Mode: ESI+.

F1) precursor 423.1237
    {223.094, 100}
    {225.110, 84} (C12H17O4+ (loss of C8H6O6))
    {291.086, 77} (C15H15O6+ (loss of C5H8O4))
    {139.039, 44} (C7H7O3+)
    {303.085, 36} (C16H15O6+ (loss of C4H8O4))
    {224.096, 17}
    {292.085, 15}
    {419.228, 14}
    {214.124, 12}
    {361.160, 10}
Call: Ion formula probably C20H23O10+. Retention 2.0 min.

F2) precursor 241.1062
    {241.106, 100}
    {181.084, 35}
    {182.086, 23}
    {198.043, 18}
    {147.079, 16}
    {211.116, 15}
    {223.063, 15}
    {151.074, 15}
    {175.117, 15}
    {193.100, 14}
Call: Neutral losses: C2H4O2 to 181.084. No confident formula. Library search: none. Retention 2.1 min.

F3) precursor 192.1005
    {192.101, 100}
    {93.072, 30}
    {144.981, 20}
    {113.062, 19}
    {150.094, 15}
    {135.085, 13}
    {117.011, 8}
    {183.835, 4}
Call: Ion formula probably C11H14NO2+. This scan alone may not settle the call. Retention 2.4 min.

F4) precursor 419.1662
    {249.111, 100} (C14H17O4+ (loss of C8H10O4))
    {330.108, 40}
    {383.151, 28} (C22H23O6+ (loss of 2 H2O))
    {401.158, 27} (C22H25O7+ (loss of H2O))
    {205.083, 20}
    {217.082, 17}
    {235.107, 17}
    {240.042, 16}
    {262.090, 16}
    {173.061, 16} (C11H9O2+)
Call: Tentatively syringaresinol, COc1cc(C2OCC3C(c4cc(OC)c(O)c(OC)c4)OCC23)cc(OC)c1O (C22H26O8, [M+H]+). This scan alone may not settle the call. Retention 2.7 min.
Structure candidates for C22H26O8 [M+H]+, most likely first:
syringaresinol, COc1cc(C2OCC3C(c4cc(OC)c(O)c(OC)c4)OCC23)cc(OC)c1O (0.52)
not listed (0.48)

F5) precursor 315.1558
    {279.137, 100} (C19H19O2+ (loss of 2 H2O))
    {211.075, 68} (C14H11O2+ (loss of C5H12O2))
    {149.060, 55} (C9H9O2+ (loss of C10H14O2))
    {280.138, 42}
    {237.088, 38}
    {297.146, 33} (C19H21O3+ (loss of H2O))
    {225.091, 29} (C15H13O2+ (loss of C4H10O2))
    {212.077, 22}
    {241.087, 19} (C15H13O3+ (loss of C4H10O))
    {223.072, 19}
Call: Ion formula probably C19H23O4+. This scan alone may not settle the call. Retention 2.7 min.

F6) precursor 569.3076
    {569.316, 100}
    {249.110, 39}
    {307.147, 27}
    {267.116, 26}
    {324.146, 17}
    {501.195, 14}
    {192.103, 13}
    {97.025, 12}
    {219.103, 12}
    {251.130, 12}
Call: Ion formula probably C24H50NaO13+. This ion alone may not settle the call. Retention 2.9 min.

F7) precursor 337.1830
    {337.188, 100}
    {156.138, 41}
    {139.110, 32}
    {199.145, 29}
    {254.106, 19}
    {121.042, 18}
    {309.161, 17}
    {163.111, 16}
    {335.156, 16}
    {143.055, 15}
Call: No confident formula. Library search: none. Retention 3.1 min.

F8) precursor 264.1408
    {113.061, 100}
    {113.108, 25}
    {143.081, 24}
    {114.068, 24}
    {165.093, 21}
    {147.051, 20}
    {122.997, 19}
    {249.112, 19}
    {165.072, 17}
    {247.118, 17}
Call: Small ions: 113.108 C6H13N2+. Tentative formulas, best first: C11H22NO6+ 0.12. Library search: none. Retention 3.5 min.

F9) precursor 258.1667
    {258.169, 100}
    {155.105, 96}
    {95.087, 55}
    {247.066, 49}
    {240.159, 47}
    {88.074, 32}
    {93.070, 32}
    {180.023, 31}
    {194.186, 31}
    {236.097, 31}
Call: Ion formula probably C13H24NO4+. This scan alone may not settle the call. Much of the strong signal is not assigned to this ion. Retention 3.5 min.

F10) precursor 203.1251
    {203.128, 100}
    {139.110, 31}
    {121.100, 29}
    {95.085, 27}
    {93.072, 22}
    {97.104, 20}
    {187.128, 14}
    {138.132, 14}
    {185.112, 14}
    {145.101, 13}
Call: Composition C10H19O4+; not identified further. This scan alone may not settle the call. Retention 3.5 min.

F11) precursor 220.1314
    {220.133, 100} (C11H19NNaO2+ (precursor))
    {202.122, 32} (C11H17NNaO+ (loss of H2O))
    {113.057, 18} (C4H10NaO2+ (loss of C7H9N))
    {133.084, 14}
    {132.081, 12} (C9H10N+ (loss of C2H9NaO2))
    {145.103, 12} (C11H13+ (loss of H6NNaO2))
    {203.120, 11}
    {184.105, 10}
    {215.020, 9}
    {202.176, 8}
Call: Ion formula probably C11H19NNaO2+. This ion alone may not settle the call. Retention 3.6 min.

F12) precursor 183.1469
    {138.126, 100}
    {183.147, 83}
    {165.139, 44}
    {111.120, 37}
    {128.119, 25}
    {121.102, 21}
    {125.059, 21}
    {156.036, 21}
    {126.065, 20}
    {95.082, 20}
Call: Neutral losses: CH3NO to 138.126. No confident formula. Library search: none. Retention 4.2 min.

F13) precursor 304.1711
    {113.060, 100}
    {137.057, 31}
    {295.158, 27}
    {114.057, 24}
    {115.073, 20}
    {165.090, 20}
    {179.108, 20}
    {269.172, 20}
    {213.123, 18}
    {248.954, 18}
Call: Small ions: 114.057 C5H8NO2+. No confident formula. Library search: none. Retention 4.2 min.

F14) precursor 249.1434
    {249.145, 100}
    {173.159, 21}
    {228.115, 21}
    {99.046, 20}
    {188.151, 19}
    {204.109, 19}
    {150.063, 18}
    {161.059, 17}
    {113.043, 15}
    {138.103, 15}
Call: Ion formula probably C13H22NaO3+. This ion alone may not settle the call. Much of the strong signal is not assigned to this ion. Retention 4.4 min.

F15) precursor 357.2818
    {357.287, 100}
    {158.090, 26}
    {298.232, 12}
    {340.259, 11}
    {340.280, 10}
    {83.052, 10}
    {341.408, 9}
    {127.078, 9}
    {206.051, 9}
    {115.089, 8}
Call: Ion formula probably C18H37N4O3+. This scan alone may not settle the call. Retention 4.5 min.

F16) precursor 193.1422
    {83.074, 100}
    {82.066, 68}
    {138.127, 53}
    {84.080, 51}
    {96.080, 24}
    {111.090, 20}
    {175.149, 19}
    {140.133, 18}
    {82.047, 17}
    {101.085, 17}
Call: Small ions: 84.080 C5H10N+, 82.066 C5H8N+. No confident formula. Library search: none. Retention 4.7 min.

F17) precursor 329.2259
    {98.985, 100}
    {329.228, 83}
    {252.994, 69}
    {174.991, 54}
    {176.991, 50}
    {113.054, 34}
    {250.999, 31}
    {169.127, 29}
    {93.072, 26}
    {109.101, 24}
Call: Small ions: 93.072 C7H9+. No confident formula. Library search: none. Retention 4.9 min.

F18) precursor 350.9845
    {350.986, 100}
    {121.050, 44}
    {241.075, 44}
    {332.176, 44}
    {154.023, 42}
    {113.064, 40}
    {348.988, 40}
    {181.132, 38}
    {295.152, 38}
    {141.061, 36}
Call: Ion formula probably C10H13KN2NaO4S2+. This ion alone may not settle the call. Much of the strong signal is not assigned to this ion. Retention 4.9 min.

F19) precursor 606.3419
    {571.316, 100} (C29H47O11+ (loss of H2O + NH3))
    {227.127, 83} (C12H19O4+)
    {384.213, 53}
    {401.217, 51} (C20H33O8+)
    {213.112, 50} (C11H17O4+)
    {228.128, 50}
    {589.327, 48} (C29H49O12+ (loss of NH3))
    {245.139, 46} (C12H21O5+)
    {402.227, 45}
    {189.112, 44} (C9H17O4+)
Call: Ion formula probably C29H52NO12+. This scan alone may not settle the call. Retention 5.0 min.

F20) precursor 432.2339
    {119.087, 100} (C9H11+)
    {415.214, 46} (C24H31O6+ (loss of NH3))
    {120.090, 22}
    {416.215, 22}
    {135.081, 18} (C9H11O+)
    {281.137, 13} (C15H21O5+ (loss of C9H13NO))
    {147.071, 11}
    {119.121, 11}
    {282.149, 10} (C18H20NO2+ (loss of C6H14O4))
    {133.102, 9} (C10H13+)
Call: Composition C24H34NO6+; not identified further. This scan alone may not settle the call. Retention 5.2 min.

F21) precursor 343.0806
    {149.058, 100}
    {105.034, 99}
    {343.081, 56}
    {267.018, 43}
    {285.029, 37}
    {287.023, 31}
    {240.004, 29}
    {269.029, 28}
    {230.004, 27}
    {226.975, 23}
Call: Tentative formulas, best first: C16H15ClF3N2O+ 0.34. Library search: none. Retention 5.4 min.

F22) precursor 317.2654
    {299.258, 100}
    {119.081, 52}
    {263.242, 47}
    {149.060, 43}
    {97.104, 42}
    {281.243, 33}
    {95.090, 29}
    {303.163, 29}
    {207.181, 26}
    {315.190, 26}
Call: Ion formula probably C18H37O4+. This scan alone may not settle the call. Much of the strong signal is not assigned to this ion. Retention 5.6 min.

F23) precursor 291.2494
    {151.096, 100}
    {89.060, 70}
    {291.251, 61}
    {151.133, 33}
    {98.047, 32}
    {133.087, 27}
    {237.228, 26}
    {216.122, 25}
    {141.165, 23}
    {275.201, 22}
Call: Ion formula probably C16H35O4+. This scan alone may not settle the call. Retention 5.7 min.

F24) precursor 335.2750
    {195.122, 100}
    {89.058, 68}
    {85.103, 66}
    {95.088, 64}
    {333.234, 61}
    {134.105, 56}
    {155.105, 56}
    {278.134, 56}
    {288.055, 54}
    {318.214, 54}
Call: Ion formula probably C18H39O5+. This scan alone may not settle the call. Much of the strong signal is not assigned to this ion. Retention 5.7 min.

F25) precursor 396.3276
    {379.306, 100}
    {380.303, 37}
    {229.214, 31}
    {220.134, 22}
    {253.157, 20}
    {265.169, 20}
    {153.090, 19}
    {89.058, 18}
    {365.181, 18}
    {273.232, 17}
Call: Small ions: 89.058 C4H9O2+. No confident formula. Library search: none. Retention 5.7 min.

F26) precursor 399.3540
    {296.293, 100} (C19H38NO+ (loss of C4H9NO2))
    {297.297, 27}
    {399.355, 25} (C23H47N2O3+ (precursor))
    {296.371, 5}
    {295.364, 4}
    {263.081, 4}
    {298.299, 4}
    {133.081, 4}
    {319.060, 4}
    {383.295, 4}
Call: [M+H]+ of C23H46N2O3; probably pendecamaine, CCCCCCCCCCCCCCCC(=O)NCCC[N+](C)(C)CC(=O)[O-] or a near isomer. Retention 5.8 min.
Structure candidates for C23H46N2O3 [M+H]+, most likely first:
pendecamaine, CCCCCCCCCCCCCCCC(=O)NCCC[N+](C)(C)CC(=O)[O-] (0.73)
not listed (0.27)

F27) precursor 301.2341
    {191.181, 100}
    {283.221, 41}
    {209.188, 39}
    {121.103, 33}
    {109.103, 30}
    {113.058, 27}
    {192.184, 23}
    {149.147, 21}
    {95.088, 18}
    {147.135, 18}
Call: Composition C17H33O4+; not identified further. This scan alone may not settle the call. Much of the strong signal is not assigned to this ion. Retention 6.1 min.

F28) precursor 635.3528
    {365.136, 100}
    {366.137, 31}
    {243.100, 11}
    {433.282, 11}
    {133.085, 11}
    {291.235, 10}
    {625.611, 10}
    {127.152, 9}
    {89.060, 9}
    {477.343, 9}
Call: Small ions: 89.060 C4H9O2+. No confident formula. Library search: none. Retention 6.2 min.

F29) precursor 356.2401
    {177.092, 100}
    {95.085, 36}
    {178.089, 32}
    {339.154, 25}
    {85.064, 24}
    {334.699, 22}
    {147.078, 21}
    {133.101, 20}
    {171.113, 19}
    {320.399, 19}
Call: Ion formula probably C19H34NO5+. This scan alone may not settle the call. Much of the strong signal is not assigned to this ion. Retention 6.3 min.

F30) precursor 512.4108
    {512.417, 100}
    {495.388, 92} (C26H55O8+ (loss of NH3))
    {496.397, 37}
    {327.203, 26} (C14H31O8+ (loss of C12H27N))
    {177.112, 21} (C8H17O4+)
    {133.085, 20} (C6H13O3+)
    {301.271, 11}
    {257.250, 11} (C16H33O2+)
    {89.060, 9} (C4H9O2+)
    {258.260, 9}
Call: [M+NH4]+ of C26H54O8; a weak lead is Dodecylheptaglycol, CCCCCCCCCCCCOCCOCCOCCOCCOCCOCCOCCO or something close to it. Likely class: Organooxygen compounds. This scan alone may not settle the call. Retention 6.6 min.
Structure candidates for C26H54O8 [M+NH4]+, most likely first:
Dodecylheptaglycol, CCCCCCCCCCCCOCCOCCOCCOCCOCCOCCOCCO (0.63)
not listed (0.37)

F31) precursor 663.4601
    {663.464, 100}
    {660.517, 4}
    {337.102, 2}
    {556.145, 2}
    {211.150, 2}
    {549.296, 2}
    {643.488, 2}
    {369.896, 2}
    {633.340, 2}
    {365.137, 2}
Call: Ion formula probably C33H68NaO11+. This ion alone may not settle the call. Retention 6.9 min.

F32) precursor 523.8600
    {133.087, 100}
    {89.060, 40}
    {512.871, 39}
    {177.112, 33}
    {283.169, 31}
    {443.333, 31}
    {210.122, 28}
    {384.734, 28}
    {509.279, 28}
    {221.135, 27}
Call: Small ions: 89.060 C4H9O2+. No confident formula. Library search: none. Retention 7.1 min.

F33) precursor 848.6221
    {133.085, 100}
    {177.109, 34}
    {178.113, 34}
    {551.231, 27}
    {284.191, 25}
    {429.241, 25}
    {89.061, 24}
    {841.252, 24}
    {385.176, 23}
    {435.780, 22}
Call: Small ions: 89.061 C4H9O2+. No confident formula. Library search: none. Retention 7.2 min.

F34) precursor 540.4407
    {540.447, 100} (C28H62NO8+ (precursor))
    {523.420, 90} (C28H59O8+ (loss of NH3))
    {524.417, 42} (C27H58NO8+ (loss of CH4))
    {457.348, 33}
    {327.202, 25} (C14H31O8+)
    {89.059, 24}
    {90.063, 23}
    {239.154, 23}
    {133.086, 22}
    {177.112, 18}
Call: Ion formula probably C28H62NO8+. This scan alone may not settle the call. Retention 7.3 min.

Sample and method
Sample origin: Homo sapiens
Acquired on: maXis
Preparation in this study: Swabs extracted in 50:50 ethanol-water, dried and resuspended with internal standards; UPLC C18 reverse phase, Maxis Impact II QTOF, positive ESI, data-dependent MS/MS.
Time: Week 3
Clinical group: healthy
Method: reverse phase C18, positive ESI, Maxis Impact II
Material: skin swab, upper back
Data set: Lululemon clothes study
